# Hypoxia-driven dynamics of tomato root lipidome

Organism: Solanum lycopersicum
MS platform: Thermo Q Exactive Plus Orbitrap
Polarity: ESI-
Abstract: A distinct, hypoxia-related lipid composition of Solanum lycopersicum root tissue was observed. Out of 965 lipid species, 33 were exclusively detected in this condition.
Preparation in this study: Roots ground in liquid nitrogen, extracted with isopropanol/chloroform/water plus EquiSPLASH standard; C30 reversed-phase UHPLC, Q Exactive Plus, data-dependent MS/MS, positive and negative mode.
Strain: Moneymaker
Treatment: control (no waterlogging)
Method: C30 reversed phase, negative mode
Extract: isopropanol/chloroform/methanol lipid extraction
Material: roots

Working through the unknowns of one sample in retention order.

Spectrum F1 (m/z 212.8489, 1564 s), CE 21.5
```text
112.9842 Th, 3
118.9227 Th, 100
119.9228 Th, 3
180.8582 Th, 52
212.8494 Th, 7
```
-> Likely inorganic or metal-containing ion. Estimated probability 0.80. The spectrum may be mixed.

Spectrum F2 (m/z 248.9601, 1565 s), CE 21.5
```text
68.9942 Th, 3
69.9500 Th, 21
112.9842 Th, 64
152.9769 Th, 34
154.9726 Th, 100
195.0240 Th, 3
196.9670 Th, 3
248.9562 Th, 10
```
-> Likely inorganic or metal-containing ion. Estimated probability 0.80.

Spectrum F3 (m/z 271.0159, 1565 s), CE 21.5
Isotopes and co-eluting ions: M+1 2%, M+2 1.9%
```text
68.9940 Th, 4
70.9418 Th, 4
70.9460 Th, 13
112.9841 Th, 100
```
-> Likely inorganic or metal-containing ion. Estimated probability 0.80.

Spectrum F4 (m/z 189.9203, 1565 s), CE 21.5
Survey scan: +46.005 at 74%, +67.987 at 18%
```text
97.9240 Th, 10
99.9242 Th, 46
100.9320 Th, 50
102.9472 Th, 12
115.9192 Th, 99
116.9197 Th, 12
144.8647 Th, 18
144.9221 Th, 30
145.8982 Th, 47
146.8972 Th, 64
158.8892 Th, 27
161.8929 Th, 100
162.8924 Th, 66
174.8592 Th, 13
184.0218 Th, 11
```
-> Likely inorganic or metal-containing ion. Estimated probability 0.80.

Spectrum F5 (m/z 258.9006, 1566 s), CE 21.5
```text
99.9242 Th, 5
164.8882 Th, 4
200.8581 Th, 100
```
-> Likely inorganic or metal-containing ion. This scan alone may not settle the call. Estimated probability 0.78.

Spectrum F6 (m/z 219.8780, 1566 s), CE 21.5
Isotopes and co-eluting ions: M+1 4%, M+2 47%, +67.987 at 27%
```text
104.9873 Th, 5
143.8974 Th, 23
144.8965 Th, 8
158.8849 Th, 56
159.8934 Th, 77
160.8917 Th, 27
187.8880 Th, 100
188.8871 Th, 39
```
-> Likely inorganic or metal-containing ion. Estimated probability 0.80.

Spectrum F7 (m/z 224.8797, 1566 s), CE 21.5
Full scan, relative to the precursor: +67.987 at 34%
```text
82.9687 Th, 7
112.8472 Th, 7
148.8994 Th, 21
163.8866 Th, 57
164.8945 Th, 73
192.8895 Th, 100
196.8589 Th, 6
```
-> Likely inorganic or metal-containing ion. Estimated probability 0.80.

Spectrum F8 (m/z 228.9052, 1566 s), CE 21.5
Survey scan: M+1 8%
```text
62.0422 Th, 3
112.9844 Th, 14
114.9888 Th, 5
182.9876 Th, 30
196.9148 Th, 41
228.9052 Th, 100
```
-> Likely inorganic or metal-containing ion. Estimated probability 0.80.
